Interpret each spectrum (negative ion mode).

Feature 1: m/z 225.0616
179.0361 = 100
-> Best ion formula, uncertain: C7H13O8-. Another ion of the same compound would help confirm this. Some main peaks are unassigned, so the spectrum may be mixed. The spectrum may be mixed. It comes off at 15.8 min. CE 35.

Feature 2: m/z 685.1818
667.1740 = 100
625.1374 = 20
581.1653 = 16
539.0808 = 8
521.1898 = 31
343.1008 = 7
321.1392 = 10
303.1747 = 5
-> Losses from the precursor: H2O to 667.1740. Candidate ion formulas, none certain: C29H35FN2O14P- (score 0.64, explains 87%). If right, neutral C29H36FN2O14P, [M-H]-. It comes off at 15.9 min. CE 35.

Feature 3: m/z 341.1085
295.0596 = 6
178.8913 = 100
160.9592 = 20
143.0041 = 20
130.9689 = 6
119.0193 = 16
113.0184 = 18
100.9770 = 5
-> Best ion formula, uncertain: C12H21O11-. This scan alone may not settle the call. Some main peaks are unassigned, so the spectrum may be mixed. It comes off at 15.9 min. CE 35.

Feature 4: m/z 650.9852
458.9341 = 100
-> Likely inorganic or metal-containing ion. It comes off at 16.0 min. CE 35.

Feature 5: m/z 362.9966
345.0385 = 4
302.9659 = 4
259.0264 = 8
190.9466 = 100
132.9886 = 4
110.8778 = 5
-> Likely inorganic or metal-containing ion. It comes off at 16.0 min. CE 35.

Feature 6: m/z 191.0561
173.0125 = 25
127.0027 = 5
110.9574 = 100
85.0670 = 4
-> Best ion formula, uncertain: C7H11O6-. Some main peaks are unassigned, so the spectrum may be mixed. The spectrum may be mixed. It comes off at 16.0 min. CE 35.

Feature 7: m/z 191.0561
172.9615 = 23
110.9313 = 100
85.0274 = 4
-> Best ion formula, uncertain: C7H11O6-. This scan alone may not settle the call. Some main peaks are unassigned, so the spectrum may be mixed. The spectrum may be mixed. It comes off at 16.1 min. CE 35.

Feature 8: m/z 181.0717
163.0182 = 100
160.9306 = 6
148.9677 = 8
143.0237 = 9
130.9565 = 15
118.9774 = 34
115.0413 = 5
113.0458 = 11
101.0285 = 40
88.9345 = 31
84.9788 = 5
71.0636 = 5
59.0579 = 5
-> Best ion formula, uncertain: C6H13O6-. Some main peaks are unassigned, so the spectrum may be mixed. It comes off at 16.1 min. CE 35.

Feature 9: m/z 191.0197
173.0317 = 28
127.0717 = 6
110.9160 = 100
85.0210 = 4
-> Ion formula C6H7O7-; adduct and structure open. This scan alone may not settle the call. Some main peaks are unassigned, so the spectrum may be mixed. The spectrum may be mixed. It comes off at 16.2 min. CE 35.

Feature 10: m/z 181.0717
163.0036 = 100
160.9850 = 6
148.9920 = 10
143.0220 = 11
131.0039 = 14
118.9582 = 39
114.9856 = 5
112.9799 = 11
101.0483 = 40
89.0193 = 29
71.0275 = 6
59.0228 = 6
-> Best ion formula, uncertain: C6H13O6-. Some main peaks are unassigned, so the spectrum may be mixed. It comes off at 16.2 min. CE 35.

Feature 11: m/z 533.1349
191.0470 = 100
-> Candidate ion formulas, none certain: C31H21N2O7- (score 0.24, explains 63%). It comes off at 16.2 min. CE 35.

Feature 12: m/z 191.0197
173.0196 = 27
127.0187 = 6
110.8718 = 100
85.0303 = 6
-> Best ion formula, uncertain: C6H7O7-. Some main peaks are unassigned, so the spectrum may be mixed. The spectrum may be mixed. It comes off at 16.2 min. CE 35.

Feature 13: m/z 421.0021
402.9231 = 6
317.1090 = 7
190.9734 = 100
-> Likely inorganic or metal-containing ion. It comes off at 16.3 min. CE 35.

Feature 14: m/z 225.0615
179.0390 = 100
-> Best ion formula, uncertain: C7H13O8-. This scan alone may not settle the call. Some main peaks are unassigned, so the spectrum may be mixed. It comes off at 16.3 min. CE 35.

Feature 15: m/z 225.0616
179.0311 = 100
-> Best ion formula, uncertain: C7H13O8-. This scan alone may not settle the call. Some main peaks are unassigned, so the spectrum may be mixed. It comes off at 16.4 min. CE 35.

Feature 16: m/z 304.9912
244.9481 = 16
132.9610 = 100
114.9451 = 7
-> Likely inorganic or metal-containing ion. It comes off at 16.4 min. CE 35.

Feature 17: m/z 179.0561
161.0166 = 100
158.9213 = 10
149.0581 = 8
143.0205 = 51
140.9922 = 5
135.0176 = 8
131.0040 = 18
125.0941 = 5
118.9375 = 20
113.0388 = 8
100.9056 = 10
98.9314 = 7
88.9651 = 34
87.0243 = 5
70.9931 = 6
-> Best ion formula, uncertain: C6H11O6-. This scan alone may not settle the call. Some main peaks are unassigned, so the spectrum may be mixed. It comes off at 16.4 min. CE 35.

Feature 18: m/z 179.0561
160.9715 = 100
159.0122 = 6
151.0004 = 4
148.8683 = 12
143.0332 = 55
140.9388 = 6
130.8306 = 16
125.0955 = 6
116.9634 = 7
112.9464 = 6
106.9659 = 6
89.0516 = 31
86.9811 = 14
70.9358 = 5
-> Best ion formula, uncertain: C6H11O6-. This scan alone may not settle the call. Some main peaks are unassigned, so the spectrum may be mixed. It comes off at 16.5 min. CE 35.

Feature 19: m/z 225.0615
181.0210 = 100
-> Best ion formula, uncertain: C7H13O8-. This scan alone may not settle the call. Some main peaks are unassigned, so the spectrum may be mixed. It comes off at 16.6 min. CE 35.

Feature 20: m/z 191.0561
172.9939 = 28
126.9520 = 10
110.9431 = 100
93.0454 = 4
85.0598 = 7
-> Best ion formula, uncertain: C7H11O6-. This scan alone may not settle the call. Some main peaks are unassigned, so the spectrum may be mixed. The spectrum may be mixed. It comes off at 16.6 min. CE 35.

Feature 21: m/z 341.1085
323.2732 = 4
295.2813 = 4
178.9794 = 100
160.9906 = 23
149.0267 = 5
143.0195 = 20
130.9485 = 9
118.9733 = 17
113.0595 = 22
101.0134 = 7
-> Best ion formula, uncertain: C12H21O11-. This scan alone may not settle the call. Some main peaks are unassigned, so the spectrum may be mixed. It comes off at 16.6 min. CE 35.

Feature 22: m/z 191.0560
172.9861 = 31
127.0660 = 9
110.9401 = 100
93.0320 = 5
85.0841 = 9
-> Best ion formula, uncertain: C7H11O6-. Some main peaks are unassigned, so the spectrum may be mixed. The spectrum may be mixed. It comes off at 16.7 min. CE 35.

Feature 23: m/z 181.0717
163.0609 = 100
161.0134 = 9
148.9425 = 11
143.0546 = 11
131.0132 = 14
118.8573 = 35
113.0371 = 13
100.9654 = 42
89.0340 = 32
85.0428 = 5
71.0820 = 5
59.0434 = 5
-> Tentatively Mannitol, OCC(O)C(O)C(O)C(O)CO or a related isomer (C6H14O6, [M-H]-). Some main peaks are unassigned, so the spectrum may be mixed. It comes off at 16.7 min. CE 35.

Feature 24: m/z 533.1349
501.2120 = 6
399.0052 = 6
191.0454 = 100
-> Candidate ion formulas, none certain: C23H25N4O9S- (score 0.19, explains 63%). It comes off at 16.7 min. CE 35.

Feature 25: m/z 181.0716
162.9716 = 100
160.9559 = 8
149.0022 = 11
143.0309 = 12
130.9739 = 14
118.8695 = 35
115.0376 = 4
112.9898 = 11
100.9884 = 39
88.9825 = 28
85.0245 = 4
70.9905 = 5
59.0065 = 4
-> Best ion formula, uncertain: C6H13O6-. Some main peaks are unassigned, so the spectrum may be mixed. The spectrum may be mixed. It comes off at 16.8 min. CE 35.

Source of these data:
Listed for the study as a whole: Petroselinum crispum, blank sample
MS platform: LTQ-FT (Thermo Fisher Scientific)
This injection: treatment: greenhouse grown; cultivar: Paramount; organism: Petroselinum crispum; tissue: shoot
Dataset: LC-MS analysis of parsley
